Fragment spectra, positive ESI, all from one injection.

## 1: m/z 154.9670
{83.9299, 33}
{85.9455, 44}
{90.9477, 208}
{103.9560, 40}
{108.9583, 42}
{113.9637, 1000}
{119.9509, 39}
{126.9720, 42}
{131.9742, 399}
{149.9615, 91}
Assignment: Likely inorganic or metal-containing ion. It comes off at 34 s.

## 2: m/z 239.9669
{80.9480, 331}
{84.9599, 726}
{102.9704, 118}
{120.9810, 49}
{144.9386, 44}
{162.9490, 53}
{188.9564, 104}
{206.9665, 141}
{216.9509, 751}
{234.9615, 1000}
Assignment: Likely inorganic or metal-containing ion. It comes off at 36 s.

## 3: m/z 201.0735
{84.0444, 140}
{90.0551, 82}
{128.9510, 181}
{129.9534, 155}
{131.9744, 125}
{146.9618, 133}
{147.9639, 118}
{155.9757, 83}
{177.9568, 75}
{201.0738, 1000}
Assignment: Ion formula probably C7H14NaO5+. This ion alone may not settle the call. It comes off at 56 s.

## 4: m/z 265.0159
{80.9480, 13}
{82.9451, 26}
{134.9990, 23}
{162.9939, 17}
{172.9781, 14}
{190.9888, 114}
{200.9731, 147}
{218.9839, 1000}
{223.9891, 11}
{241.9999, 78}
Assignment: Likely metal adduct ion. It comes off at 36 s.

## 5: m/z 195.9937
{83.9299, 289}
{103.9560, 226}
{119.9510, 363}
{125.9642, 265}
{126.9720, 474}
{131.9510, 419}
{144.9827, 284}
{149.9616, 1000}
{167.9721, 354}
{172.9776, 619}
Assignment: Likely inorganic or metal-containing ion. It comes off at 33 s.

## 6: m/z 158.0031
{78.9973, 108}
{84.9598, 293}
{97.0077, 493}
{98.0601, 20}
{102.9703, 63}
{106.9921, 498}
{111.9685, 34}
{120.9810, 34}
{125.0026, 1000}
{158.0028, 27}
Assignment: Probably not a sample metabolite as such: calcium adduct ion, CaC6H4N3+. It comes off at 50 s.

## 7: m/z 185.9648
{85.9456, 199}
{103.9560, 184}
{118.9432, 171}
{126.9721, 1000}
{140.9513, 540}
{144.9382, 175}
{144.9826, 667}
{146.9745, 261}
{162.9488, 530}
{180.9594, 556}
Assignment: Likely inorganic or metal-containing ion. It comes off at 37 s.

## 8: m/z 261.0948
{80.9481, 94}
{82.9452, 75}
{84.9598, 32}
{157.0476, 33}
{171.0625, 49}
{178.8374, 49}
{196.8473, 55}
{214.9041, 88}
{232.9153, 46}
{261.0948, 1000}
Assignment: No confident match or formula. It comes off at 42 s.

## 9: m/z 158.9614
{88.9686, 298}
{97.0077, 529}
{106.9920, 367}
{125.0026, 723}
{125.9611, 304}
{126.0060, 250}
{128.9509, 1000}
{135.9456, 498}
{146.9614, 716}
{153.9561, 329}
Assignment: Probably not a sample metabolite as such: iron adduct ion, FeC3H5NO3+. It comes off at 32 s.

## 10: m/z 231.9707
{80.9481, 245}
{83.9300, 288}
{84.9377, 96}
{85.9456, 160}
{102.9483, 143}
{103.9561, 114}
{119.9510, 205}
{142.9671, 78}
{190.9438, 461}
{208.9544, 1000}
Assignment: Likely inorganic or metal-containing ion. It comes off at 38 s.

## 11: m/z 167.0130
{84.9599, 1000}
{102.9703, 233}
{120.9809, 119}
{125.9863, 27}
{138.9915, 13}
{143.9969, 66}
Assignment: Likely inorganic or metal-containing ion. It comes off at 43 s.

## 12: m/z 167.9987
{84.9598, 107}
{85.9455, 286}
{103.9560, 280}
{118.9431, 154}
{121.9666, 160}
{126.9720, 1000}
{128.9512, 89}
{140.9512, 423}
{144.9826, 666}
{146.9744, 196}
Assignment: Likely inorganic or metal-containing ion. It comes off at 33 s.

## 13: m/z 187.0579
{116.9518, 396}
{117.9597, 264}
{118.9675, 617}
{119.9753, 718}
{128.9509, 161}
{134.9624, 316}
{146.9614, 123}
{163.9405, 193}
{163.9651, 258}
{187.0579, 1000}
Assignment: Likely inorganic or metal-containing ion. It comes off at 51 s.

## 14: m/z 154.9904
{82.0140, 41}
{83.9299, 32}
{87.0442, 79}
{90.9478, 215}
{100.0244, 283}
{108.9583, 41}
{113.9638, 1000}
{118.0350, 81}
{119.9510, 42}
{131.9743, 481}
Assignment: Probably not a sample metabolite as such: iron adduct ion, FeC4H7N2O+. It comes off at 45 s.

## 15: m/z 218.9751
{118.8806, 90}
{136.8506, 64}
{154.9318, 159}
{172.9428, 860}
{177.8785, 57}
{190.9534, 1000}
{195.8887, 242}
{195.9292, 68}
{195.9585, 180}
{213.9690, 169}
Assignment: Likely inorganic or metal-containing ion. It comes off at 45 s.

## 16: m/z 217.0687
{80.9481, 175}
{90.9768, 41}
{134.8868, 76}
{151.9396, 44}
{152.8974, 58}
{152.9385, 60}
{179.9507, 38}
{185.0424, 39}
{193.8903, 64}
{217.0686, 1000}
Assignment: Likely inorganic or metal-containing ion. A better scan would help confirm this. It comes off at 41 s.

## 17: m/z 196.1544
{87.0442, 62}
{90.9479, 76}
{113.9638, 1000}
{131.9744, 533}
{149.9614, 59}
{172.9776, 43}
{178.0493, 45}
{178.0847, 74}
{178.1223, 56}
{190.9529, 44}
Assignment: Likely inorganic or metal-containing ion. A better scan would help confirm this. It comes off at 61 s.

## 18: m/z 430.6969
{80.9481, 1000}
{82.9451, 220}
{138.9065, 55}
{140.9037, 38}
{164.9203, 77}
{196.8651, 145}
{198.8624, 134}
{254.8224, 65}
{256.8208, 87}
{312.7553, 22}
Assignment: Likely inorganic or metal-containing ion. It comes off at 40 s.

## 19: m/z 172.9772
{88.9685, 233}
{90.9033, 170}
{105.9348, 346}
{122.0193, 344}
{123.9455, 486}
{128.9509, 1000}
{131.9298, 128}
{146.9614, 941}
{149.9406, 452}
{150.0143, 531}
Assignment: Likely inorganic or metal-containing ion. It comes off at 51 s.

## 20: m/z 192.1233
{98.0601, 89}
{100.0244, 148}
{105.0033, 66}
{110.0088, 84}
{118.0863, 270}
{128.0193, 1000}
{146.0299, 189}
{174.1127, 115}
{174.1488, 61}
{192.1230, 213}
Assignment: Ion formula probably C8H18NO4+. Some main peaks are unassigned, so the spectrum may be mixed. It comes off at 41 s.

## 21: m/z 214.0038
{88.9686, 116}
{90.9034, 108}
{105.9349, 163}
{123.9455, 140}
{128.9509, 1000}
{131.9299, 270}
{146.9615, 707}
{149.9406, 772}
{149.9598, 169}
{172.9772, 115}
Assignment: Likely inorganic or metal-containing ion. It comes off at 47 s.

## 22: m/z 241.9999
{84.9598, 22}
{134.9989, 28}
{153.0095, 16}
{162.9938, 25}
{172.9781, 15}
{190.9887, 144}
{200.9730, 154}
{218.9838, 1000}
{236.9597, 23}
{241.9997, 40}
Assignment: Likely inorganic or metal-containing ion. It comes off at 35 s.

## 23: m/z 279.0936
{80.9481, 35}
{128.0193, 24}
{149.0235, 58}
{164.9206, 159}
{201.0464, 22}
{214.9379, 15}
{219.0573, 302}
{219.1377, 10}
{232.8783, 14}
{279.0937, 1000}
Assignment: The ion is C18H16OP+. It comes off at 43 s.

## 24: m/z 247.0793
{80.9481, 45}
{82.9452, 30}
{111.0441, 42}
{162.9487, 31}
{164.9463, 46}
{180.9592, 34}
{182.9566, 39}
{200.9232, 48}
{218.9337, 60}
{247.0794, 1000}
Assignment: Ion formula probably C8H16NaO7+. A better scan would help confirm this. It comes off at 41 s.

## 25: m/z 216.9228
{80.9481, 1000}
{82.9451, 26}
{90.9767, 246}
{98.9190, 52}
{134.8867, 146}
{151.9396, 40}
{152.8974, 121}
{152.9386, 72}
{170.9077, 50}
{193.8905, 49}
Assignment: Probably not a sample metabolite as such: salt cluster ion, C2O2ClF3Na3+. It comes off at 38 s.

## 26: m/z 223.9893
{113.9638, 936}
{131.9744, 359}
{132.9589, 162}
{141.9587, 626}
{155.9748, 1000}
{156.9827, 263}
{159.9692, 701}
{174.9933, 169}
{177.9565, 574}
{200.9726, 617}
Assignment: Likely inorganic or metal-containing ion. It comes off at 37 s.

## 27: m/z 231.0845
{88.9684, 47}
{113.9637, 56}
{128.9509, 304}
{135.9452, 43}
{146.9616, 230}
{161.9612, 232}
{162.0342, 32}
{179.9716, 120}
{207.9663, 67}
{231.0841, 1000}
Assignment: Likely inorganic or metal-containing ion. It comes off at 52 s.

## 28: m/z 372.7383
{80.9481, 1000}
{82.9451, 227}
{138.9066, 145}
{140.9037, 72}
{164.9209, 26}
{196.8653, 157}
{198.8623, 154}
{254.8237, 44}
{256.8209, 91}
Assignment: Likely inorganic or metal-containing ion. It comes off at 39 s.

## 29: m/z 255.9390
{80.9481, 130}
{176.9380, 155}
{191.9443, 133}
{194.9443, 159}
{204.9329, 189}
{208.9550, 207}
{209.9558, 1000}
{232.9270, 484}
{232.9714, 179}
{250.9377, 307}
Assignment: Likely inorganic or metal-containing ion. It comes off at 36 s.

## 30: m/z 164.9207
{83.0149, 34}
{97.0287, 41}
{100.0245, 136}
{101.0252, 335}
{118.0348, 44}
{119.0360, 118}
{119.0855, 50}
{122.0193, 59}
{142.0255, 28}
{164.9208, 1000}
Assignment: No confident match or formula. It comes off at 45 s.

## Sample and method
Source given for the study: environmental samples
MS platform: Q Exactive
Sample: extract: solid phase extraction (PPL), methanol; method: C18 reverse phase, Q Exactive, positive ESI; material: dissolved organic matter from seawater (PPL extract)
Project: Lab ETNP 2017 and 2018
